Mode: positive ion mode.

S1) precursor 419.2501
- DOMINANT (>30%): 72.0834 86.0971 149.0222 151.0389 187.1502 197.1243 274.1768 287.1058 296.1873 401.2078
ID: By mass alone: 86.0971 C5H12N+. tR 167 s.

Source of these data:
Source given for the study: vinegar
Instrument: Agilent 5977B,  TripleTOF5600
Material: commercial vinegar
Project: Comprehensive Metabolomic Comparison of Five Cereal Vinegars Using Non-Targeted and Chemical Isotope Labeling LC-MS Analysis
Tags: GC-MS, LC-MS
Accession: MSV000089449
